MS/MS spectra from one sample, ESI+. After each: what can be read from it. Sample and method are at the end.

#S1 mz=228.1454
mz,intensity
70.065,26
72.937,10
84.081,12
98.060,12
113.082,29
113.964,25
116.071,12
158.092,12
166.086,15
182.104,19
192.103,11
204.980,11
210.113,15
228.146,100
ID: Ion formula probably C9H18N5O2+. The call may need more than this one scan. Eluted at 0.5 min.
Assigned peaks: 70.065 = C4H8N+; 84.081 = C5H10N+; 98.060 = C5H8NO+; 113.082 = C4H9N4+; 116.071 = C5H10NO2+; 158.092 = C6H12N3O2+; 182.104 = C7H12N5O+; 228.146 = precursor
Candidates for C9H17N5O2 [M+H]+, with the chance of each: N=C(N)NCCCCNC(=O)C=CC(N)=O (in silico) 0.10; none of these 0.90

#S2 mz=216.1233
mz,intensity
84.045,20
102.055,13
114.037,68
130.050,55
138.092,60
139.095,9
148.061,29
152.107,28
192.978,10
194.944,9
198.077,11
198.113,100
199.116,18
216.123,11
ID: C10H18NO4+; most likely C10H17NO4 as [M+H]+. No structure assigned. Eluted at 0.7 min.
Assigned peaks: 84.045 = C4H6NO+; 102.055 = C4H8NO2+; 130.050 = C5H8NO3+; 138.092 = C8H12NO+; 148.061 = C5H10NO4+; 152.107 = C9H14NO+; 198.113 = C10H16NO3+; 216.123 = precursor
Candidates for C10H17NO4 [M+H]+, with the chance of each: 2-(cyclopentylamino)pentanedioic acid, O=C(O)CCC(NC1CCCC1)C(=O)O 0.19; none of these 0.81

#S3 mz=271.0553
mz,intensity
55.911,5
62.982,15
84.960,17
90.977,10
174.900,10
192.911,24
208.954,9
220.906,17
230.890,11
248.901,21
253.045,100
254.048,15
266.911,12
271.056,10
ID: Likely inorganic or metal-containing ion. Eluted at 1.3 min.

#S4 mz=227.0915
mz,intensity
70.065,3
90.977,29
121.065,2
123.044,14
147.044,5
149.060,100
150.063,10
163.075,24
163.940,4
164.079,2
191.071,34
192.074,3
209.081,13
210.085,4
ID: [M+H]+ of C11H14O5; a weak lead is 4-Hydroxy-5-(3,5-dihydroxyphenyl)valeric acid, O=C(O)CCC(O)Cc1cc(O)cc(O)c1 or something close to it. Eluted at 1.4 min.
Assigned peaks: 123.044 = C7H7O2+; 147.044 = C9H7O2+; 149.060 = C9H9O2+; 163.075 = C10H11O2+; 191.071 = C11H11O3+; 209.081 = C11H13O4+
Candidates for C11H14O5 [M+H]+, with the chance of each: 4-Hydroxy-5-(3,5-dihydroxyphenyl)valeric acid, O=C(O)CCC(O)Cc1cc(O)cc(O)c1 0.40; 4-(2,4-dihydroxyphenyl)-4-hydroxypentanoic acid, CC(O)(CCC(=O)O)c1ccc(O)cc1O 0.05; 4-(3,5-dihydroxyphenyl)-4-hydroxypentanoic acid, CC(O)(CCC(=O)O)c1cc(O)cc(O)c1 0.05; none of these 0.50

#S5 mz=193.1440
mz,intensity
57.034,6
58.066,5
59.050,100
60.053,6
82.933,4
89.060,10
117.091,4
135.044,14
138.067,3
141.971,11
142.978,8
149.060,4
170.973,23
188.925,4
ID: Ion formula probably C9H21O4+. Eluted at 2.1 min.
Assigned peaks: 57.034 = C3H5O+; 59.050 = C3H7O+; 89.060 = C4H9O2+; 117.091 = C6H13O2+
Candidates for C9H20O4 [M+H]+, with the chance of each: 2-[2-(2-hydroxypropoxy)propoxy]propan-1-ol, CC(O)COC(C)COC(C)CO 0.17; 3-[3-(3-hydroxypropoxy)propoxy]propan-1-ol, OCCCOCCCOCCCO 0.11; none of these 0.72

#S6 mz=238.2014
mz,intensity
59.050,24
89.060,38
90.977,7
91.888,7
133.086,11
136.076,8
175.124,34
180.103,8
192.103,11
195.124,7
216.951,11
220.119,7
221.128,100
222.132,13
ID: Ion formula probably C11H28NO4+. The call may need more than this one scan. Much of the strong signal is not assigned to this ion. Eluted at 2.2 min.

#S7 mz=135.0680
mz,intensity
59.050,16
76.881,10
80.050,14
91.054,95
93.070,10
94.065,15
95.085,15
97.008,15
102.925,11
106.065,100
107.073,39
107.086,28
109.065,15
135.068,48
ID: Precursor loses CO to 107.073. Low-mass fragments fit 106.065 C7H8N+, 94.065 C6H8N+, 93.070 C7H9+, 91.054 C7H7+, 80.050 C5H6N+. Commonly read as 91.054 (benzyl or tropylium), though other structures fit. Eluted at 2.4 min.

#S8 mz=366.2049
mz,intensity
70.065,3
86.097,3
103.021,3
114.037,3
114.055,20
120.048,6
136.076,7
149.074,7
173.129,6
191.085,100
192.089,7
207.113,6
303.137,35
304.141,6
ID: Low-mass fragments fit 173.129 C8H17N2O2+, 136.076 C8H10NO+, 114.055 C5H8NO2+. Eluted at 2.4 min.

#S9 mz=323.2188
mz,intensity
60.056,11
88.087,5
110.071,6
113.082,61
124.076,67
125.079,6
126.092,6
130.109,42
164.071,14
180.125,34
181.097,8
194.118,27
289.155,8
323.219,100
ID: Low-mass fragments fit 113.082 C4H9N4+, 110.071 C5H8N3+, 88.087 C3H10N3+. Tentative formulas, best first: C15H27N6O2+ 0.15. Eluted at 2.5 min.

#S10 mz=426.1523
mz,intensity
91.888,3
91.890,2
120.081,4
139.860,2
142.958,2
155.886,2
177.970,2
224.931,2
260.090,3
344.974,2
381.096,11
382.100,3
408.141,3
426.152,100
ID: Ion formula probably C21H25NNaO7+. Eluted at 2.9 min.
Assigned peaks: 120.081 = C8H10N+; 142.958 = C2NaO6+; 260.090 = C12H15NNaO4+; 381.096 = C19H18NaO7+; 408.141 = C21H23NNaO6+; 426.152 = precursor

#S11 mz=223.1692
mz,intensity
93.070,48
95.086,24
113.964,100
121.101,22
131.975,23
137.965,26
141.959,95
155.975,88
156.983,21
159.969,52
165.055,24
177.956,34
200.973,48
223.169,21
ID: Low-mass fragments fit 121.101 C9H13+, 95.086 C7H11+, 93.070 C7H9+. Eluted at 3.0 min.

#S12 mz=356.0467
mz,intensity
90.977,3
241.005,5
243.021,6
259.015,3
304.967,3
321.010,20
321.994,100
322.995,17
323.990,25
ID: [M+NH4]+ of C14H11ClN2O4S: chlorthalidone, NS(=O)(=O)c1cc(C2(O)NC(=O)c3ccccc32)ccc1Cl. Much of the strong signal is not assigned to this ion. Eluted at 3.0 min.

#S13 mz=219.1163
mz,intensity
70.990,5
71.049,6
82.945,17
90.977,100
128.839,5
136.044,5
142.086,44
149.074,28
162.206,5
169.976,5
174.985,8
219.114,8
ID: The ion is C9H19N2O2S+. This scan alone may not settle the call. Much of the strong signal is not assigned to this ion. Eluted at 3.1 min.

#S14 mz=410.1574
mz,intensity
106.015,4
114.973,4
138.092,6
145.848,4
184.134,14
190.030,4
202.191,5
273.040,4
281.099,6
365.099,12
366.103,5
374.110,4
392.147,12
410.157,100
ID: Ion formula probably C21H25NNaO6+. Eluted at 3.3 min.
Assigned peaks: 106.015 = C2H4NO4+; 138.092 = C8H12NO+; 184.134 = C10H18NO2+; 273.040 = C14H9O6+; 365.099 = C19H18NaO6+; 392.147 = C21H23NNaO5+; 410.157 = precursor

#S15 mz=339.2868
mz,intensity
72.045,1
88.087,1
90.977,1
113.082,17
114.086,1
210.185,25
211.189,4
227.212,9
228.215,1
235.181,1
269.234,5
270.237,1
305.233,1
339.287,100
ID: Low-mass fragments fit 113.082 C4H9N4+, 88.087 C3H10N3+. Tentative formulas, best first: C17H35N6O+ 0.36. Eluted at 3.3 min.

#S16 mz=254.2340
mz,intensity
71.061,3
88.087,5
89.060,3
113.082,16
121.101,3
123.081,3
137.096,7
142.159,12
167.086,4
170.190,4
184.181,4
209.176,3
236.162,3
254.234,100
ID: C13H28N5+; most likely C13H27N5 as [M+H]+. No structure assigned. Eluted at 3.7 min.
Assigned peaks: 71.061 = C3H7N2+; 88.087 = C3H10N3+; 113.082 = C4H9N4+; 121.101 = C9H13+; 142.159 = C9H20N+; 170.190 = C11H24N+; 184.181 = C10H22N3+; 209.176 = C11H21N4+; 254.234 = precursor

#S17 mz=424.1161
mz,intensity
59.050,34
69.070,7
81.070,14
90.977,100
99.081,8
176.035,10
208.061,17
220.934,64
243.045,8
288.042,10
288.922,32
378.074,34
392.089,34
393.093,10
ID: Precursor loses C2H6O to 378.074. Low-mass fragments fit 99.081 C6H11O+, 81.070 C6H9+, 69.070 C5H9+, 59.050 C3H7O+. Eluted at 4.6 min.

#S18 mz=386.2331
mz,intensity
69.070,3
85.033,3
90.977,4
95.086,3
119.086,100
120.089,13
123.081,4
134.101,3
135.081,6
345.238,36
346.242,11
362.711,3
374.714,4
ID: Ion formula probably C23H32NO4+. Another ion of the same compound would help confirm this. Eluted at 6.0 min.
Assigned peaks: 119.086 = C9H11+; 135.081 = C9H11O+

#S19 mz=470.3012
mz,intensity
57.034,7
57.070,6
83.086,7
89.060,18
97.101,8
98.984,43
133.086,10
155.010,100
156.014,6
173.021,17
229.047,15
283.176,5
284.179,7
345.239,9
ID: Low-mass fragments fit 133.086 C6H13O3+, 97.101 C7H13+, 89.060 C4H9O2+, 83.086 C6H11+, 57.070 C4H9+, 57.034 C3H5O+. Commonly read as 89.060 (polyethylene glycol unit), though other structures fit. Tentative formulas, best first: C23H46NNaO5P+ 0.08. Eluted at 6.0 min.

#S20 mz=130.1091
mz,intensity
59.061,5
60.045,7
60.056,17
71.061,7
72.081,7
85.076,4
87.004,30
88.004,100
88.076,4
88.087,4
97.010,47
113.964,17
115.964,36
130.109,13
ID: Ion formula probably C4H12N5+. Much of the strong signal is not assigned to this ion. Eluted at 6.8 min.

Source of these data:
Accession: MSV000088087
